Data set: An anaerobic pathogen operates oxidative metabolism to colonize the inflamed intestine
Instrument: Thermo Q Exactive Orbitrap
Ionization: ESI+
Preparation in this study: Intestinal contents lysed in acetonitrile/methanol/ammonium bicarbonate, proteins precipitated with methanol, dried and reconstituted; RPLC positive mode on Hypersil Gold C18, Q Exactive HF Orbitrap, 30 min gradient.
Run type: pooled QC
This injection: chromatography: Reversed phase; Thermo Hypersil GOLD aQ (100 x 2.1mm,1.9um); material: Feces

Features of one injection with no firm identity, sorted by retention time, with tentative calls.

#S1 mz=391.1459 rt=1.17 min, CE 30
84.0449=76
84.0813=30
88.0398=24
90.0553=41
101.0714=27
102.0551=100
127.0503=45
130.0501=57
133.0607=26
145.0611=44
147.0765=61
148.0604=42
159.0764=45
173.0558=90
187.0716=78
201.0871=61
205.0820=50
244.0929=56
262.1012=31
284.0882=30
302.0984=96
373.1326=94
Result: Fragments with one fitting formula: 173.0558 C6H9N2O4+, 159.0764 C6H11N2O3+, 148.0604 C5H10NO4+, 147.0765 C5H11N2O3+, 145.0611 C5H9N2O3+, 130.0501 C5H8NO3+, 127.0503 C5H7N2O2+, 102.0551 C4H8NO2+, 101.0714 C4H9N2O+, 90.0553 C3H8NO2+, 88.0398 C3H6NO2+, 84.0813 C5H10N+, 84.0449 C4H6NO+. Commonly read as 84.0813 (lysine or pipecolate immonium), 84.0449 (glutamate or glutamine fragment), though other structures fit.

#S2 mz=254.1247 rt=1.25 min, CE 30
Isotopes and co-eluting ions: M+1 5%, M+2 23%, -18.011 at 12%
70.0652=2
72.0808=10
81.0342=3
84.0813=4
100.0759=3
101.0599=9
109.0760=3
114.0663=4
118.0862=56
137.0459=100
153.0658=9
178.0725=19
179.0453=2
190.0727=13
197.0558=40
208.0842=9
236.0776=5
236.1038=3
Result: Fragments with one fitting formula: 153.0658 C7H9N2O2+, 137.0459 C5H5N4O+, 118.0862 C5H12NO2+, 101.0599 C5H9O2+, 72.0808 C4H10N+.

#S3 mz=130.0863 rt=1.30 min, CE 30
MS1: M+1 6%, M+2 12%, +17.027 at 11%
70.0652=50 (C4H8N+ loss of C2H4O2)
84.0449=6 (C4H6NO+ loss of C2H6O)
84.0812=100 (C5H10N+ loss of CH2O2)
86.0969=5 (C5H12N+ loss of CO2)
112.0869=11
130.0864=47 (C6H12NO2+ (precursor))
Result: [M+H]+ of C6H11NO2; best candidate, uncertain: Pipecolic acid, O=C(O)C1CCCCN1. Class: Carboxylic acids and derivatives. Confidence 0.60.
Possible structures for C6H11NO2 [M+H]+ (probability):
- Pipecolic acid, O=C(O)C1CCCCN1: 0.60
- something else: 0.40

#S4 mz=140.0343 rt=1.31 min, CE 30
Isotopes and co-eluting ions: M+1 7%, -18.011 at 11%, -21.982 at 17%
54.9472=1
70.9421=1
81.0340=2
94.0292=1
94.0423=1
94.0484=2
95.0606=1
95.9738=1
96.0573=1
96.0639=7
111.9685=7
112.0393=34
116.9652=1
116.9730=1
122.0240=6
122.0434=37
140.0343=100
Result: Ion C6H6NO3+, likely [M+H]+ of C6H5NO3; structure open.

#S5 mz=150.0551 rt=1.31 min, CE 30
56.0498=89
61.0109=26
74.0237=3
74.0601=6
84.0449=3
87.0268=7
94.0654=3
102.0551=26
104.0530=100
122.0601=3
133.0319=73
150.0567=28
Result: Ion formula C8H8NO2+; adduct and structure open. This ion alone may not settle the call. The spectrum may be mixed.

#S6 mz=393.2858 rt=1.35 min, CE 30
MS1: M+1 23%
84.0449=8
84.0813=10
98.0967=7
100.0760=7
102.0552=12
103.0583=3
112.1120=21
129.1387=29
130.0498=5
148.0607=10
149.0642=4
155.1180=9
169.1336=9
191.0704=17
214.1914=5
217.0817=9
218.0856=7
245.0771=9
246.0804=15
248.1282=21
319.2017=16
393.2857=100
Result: Tentative formulas, best first: C21H37N4O3+, score 0.85. Top candidate: [M+H]+ of C21H36N4O3. If C21H37N4O3+: main product ions: 319.2017 C18H27N2O3+, 248.1282 C14H18NO3+, 214.1914 C11H24N3O+, 191.0704 C11H11O3+, 169.1336 C9H17N2O+, 155.1180 C8H15N2O+, 130.0498 C5H8NO3+, 129.1387 C7H17N2+, 112.1120 C7H14N+, 102.0552 C4H8NO2+, 100.0760 C5H10NO+, 98.0967 C6H12N+, 84.0813 C5H10N+, 84.0449 C4H6NO+. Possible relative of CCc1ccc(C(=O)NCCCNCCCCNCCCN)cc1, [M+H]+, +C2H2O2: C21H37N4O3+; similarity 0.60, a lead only.

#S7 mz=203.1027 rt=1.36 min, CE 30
60.0447=32 (C2H6NO+)
70.0652=15 (C4H8N+)
84.0813=9 (C5H10N+)
100.0759=72 (C5H10NO+)
110.0714=2
112.1122=8 (C7H14N+ loss of CHNO4)
114.0662=55
114.0913=4 (C6H12NO+ loss of C2H3NO3)
116.0706=100 (C5H10NO2+ loss of C3H5NO2)
123.0792=12
125.1076=2
126.0915=10 (C7H12NO+ loss of CH3NO3)
129.1023=3
129.1386=12
130.0874=4
143.1183=6
157.0968=4
161.0930=5 (C6H13N2O3+ loss of C2H2O)
185.0922=8 (C8H13N2O3+ loss of H2O)
185.1289=3
186.1128=3
203.1000=26
Result: [M+H]+ of C8H14N2O4; probably Ser-Pro, NC(CO)C(=O)N1CCCC1C(=O)O or a near isomer. Class: Carboxylic acids and derivatives. Confidence 0.72. The spectrum may be mixed.
Possible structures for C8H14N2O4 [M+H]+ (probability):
- Ser-Pro, NC(CO)C(=O)N1CCCC1C(=O)O: 0.72
- something else: 0.28

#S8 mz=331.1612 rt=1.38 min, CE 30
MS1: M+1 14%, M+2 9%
60.0446=2 (C2H6NO+)
70.0286=3 (C3H4NO+)
70.0652=15 (C4H8N+)
72.0808=7 (C4H10N+)
81.0340=3 (C5H5O+)
84.0446=2 (C4H6NO+)
84.0812=9 (C5H10N+)
86.0602=2 (C4H8NO+)
110.0712=2 (C5H8N3+)
114.0662=12 (C4H8N3O+)
116.0708=4 (C5H10NO2+)
129.1020=4 (C6H13N2O+)
130.0863=2 (C6H12NO2+)
136.0621=21
158.0812=3 (C7H12NO3+)
174.0875=5 (C6H12N3O3+)
226.1185=12 (C10H16N3O3+)
272.1241=2 (C11H18N3O5+ loss of C2H5NO)
289.1509=6 (C11H21N4O5+ loss of C2H2O)
313.1125=4
313.1508=6 (C13H21N4O5+ loss of H2O)
331.1615=100 (C13H23N4O6+ (precursor))
Result: Ion formula probably C13H23N4O6+. The call may need more than this one scan. Confidence 0.72.

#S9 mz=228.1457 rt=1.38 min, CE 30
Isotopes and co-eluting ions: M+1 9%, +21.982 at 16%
60.0558=3
70.0652=28 (C4H8N+)
72.0807=5 (C4H10N+)
84.0812=30 (C5H10N+)
96.0447=3 (C5H6NO+)
110.0713=15 (C5H8N3+)
112.0503=8 (C4H6N3O+)
114.0661=6 (C4H8N3O+)
116.0708=6 (C5H10NO2+)
129.1023=20 (C6H13N2O+ loss of C3H5N3O)
130.0862=4 (C6H12NO2+ loss of C3H6N4)
136.0397=4
141.1024=11 (C7H13N2O+ loss of C2H5N3O)
147.1131=3 (C6H15N2O2+ loss of C3H3N3)
168.1134=4 (C8H14N3O+ loss of CH4N2O)
169.0973=58 (C8H13N2O2+ loss of CH5N3)
182.0445=9
195.0878=5
210.0407=8
210.0898=8
211.1192=12 (C9H15N4O2+ loss of NH3)
228.1459=100 (C9H18N5O2+ (precursor))
Result: Ion formula probably C9H18N5O2+. The call may need more than this one scan. Confidence 0.83.

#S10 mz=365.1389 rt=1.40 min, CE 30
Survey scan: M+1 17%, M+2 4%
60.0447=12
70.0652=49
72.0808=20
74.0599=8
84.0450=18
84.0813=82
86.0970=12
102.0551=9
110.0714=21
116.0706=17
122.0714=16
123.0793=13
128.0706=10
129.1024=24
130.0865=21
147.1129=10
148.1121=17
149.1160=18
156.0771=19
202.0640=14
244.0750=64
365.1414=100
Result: Fragments with one fitting formula: 156.0771 C6H10N3O2+, 148.1121 C10H14N+, 147.1129 C6H15N2O2+, 130.0865 C6H12NO2+, 129.1024 C6H13N2O+, 128.0706 C6H10NO2+, 122.0714 C6H8N3+, 116.0706 C5H10NO2+, 110.0714 C5H8N3+, 102.0551 C4H8NO2+, 86.0970 C5H12N+, 84.0813 C5H10N+, 84.0450 C4H6NO+, 74.0599 C3H8NO+, 72.0808 C4H10N+, 70.0652 C4H8N+, 60.0447 C2H6NO+. Commonly read as 110.0714 (histidine immonium), 84.0813 (lysine or pipecolate immonium), 84.0450 (glutamate or glutamine fragment), though other structures fit. Tentative formulas, best first: C15H21N6O3S+, score 0.49.

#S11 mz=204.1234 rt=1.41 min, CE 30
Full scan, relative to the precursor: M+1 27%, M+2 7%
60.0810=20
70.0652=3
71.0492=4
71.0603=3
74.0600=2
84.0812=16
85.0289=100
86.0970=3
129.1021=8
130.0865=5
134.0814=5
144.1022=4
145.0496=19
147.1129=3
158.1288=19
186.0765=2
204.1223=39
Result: Neutral losses: C3H9N to 145.0496. Fragments with one fitting formula: 158.1288 C7H16N3O+, 145.0496 C6H9O4+, 130.0865 C6H12NO2+, 129.1021 C6H13N2O+, 85.0289 C4H5O2+, 84.0812 C5H10N+, 60.0810 C3H10N+. Commonly read as 85.0289 (the acylcarnitine marker), 84.0812 (lysine or pipecolate immonium), though other structures fit. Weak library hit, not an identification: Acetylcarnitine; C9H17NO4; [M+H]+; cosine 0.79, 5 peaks.

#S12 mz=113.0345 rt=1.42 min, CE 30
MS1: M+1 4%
70.0288=29 (C3H4NO+ loss of HNCO)
95.0243=3 (C4H3N2O+ loss of H2O)
96.0083=16 (C4H2NO2+ loss of NH3)
113.0345=100 (C4H5N2O2+ (precursor))
Result: Likely Uracil, O=c1cc[nH]c(=O)[nH]1 (C4H4N2O2, [M+H]+). Class: Diazines. Confidence 0.80.
Possible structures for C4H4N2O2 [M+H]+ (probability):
- Uracil, O=c1cc[nH]c(=O)[nH]1: 0.80
- something else: 0.20

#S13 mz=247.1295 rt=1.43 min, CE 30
70.0652=6 (C4H8N+)
72.0808=100 (C4H10N+)
74.0059=19
84.0813=39 (C5H10N+)
86.0969=9 (C5H12N+)
87.1000=6
112.0392=8 (C5H6NO2+)
112.1119=10 (C7H14N+)
129.1387=16 (C7H17N2+)
130.0865=7 (C6H12NO2+)
146.0271=9
148.0605=33 (C5H10NO4+ loss of C5H9NO)
169.0972=15 (C8H13N2O2+ loss of C2H6O3)
183.1127=9 (C9H15N2O2+ loss of CH2O2 + H2O)
184.0967=11 (C9H14NO3+ loss of CH5NO2)
201.1238=11 (C9H17N2O3+ loss of CH2O2)
203.2227=9
211.1079=9 (C10H15N2O3+ loss of 2 H2O)
226.1206=17
229.1185=8 (C10H17N2O4+ loss of H2O)
238.1192=10
247.1287=66 (C10H19N2O5+ (precursor))
Result: Ion formula probably C10H19N2O5+. Class: Carboxylic acids and derivatives. Confidence 0.89. The spectrum may be mixed.
Possible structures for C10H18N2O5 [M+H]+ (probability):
- Val-Glu, CC(C)C(N)C(=O)NC(CCC(=O)O)C(=O)O: 0.06
- gamma-glutamylvaline, CC(C)C(NC(=O)CCC(N)C(=O)O)C(=O)O: 0.04
- something else: 0.90

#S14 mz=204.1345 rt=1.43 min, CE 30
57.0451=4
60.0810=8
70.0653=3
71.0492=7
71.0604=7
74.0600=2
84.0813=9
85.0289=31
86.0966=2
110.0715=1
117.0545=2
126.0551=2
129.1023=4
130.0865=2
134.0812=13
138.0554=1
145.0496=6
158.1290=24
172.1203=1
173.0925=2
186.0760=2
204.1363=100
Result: Neutral losses: CH2O2 to 158.1290. Tentative formulas, best first: C8H18N3O3+, score 0.96. Top candidate: [M+H]+ of C8H17N3O3. If C8H18N3O3+: assigned ions: 173.0925 C7H13N2O3+, 158.1290 C7H16N3O+, 134.0812 C5H12NO3+, 130.0865 C6H12NO2+, 129.1023 C6H13N2O+, 126.0551 C6H8NO2+, 117.0545 C5H9O3+, 110.0715 C5H8N3+, 86.0966 C5H12N+, 85.0289 C4H5O2+, 84.0813 C5H10N+, 74.0600 C3H8NO+, 71.0604 C3H7N2+, 71.0492 C4H7O+, 70.0653 C4H8N+, 60.0810 C3H10N+, 57.0451 C2H5N2+. The spectrum may be mixed.

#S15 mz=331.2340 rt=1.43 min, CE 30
60.0446=2 (C2H6NO+)
70.0652=9 (C4H8N+)
72.0808=2 (C4H10N+)
74.0602=2 (C3H8NO+)
84.0448=2 (C4H6NO+)
84.0813=23 (C5H10N+)
86.0969=39 (C5H12N+)
114.0663=16 (C4H8N3O+)
116.0707=4
129.1023=20 (C6H13N2O+)
130.0865=24 (C6H12NO2+)
147.1130=48 (C6H15N2O2+)
157.1337=34 (C8H17N2O+)
174.0876=3 (C6H12N3O3+)
178.0722=2
185.1287=6 (C9H17N2O2+)
187.1079=3 (C8H15N2O3+)
216.0986=3 (C8H14N3O4+)
226.1183=2
236.0559=4
260.1972=5 (C12H26N3O3+ loss of C3H5NO)
331.2341=100 (C15H31N4O4+ (precursor))
Result: [M+H]+ of C15H30N4O4; a weak lead is alanylisoleucyllysine, CCC(C)C(NC(=O)C(C)N)C(=O)NC(CCCCN)C(=O)O or something close to it. Class: Polypeptides. Confidence 0.51. The spectrum may be mixed.
Possible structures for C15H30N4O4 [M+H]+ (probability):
- alanylisoleucyllysine, CCC(C)C(NC(=O)C(C)N)C(=O)NC(CCCCN)C(=O)O: 0.08
- alanylleucyllysine, CC(C)CC(NC(=O)C(C)N)C(=O)NC(CCCCN)C(=O)O: 0.06
- something else: 0.86
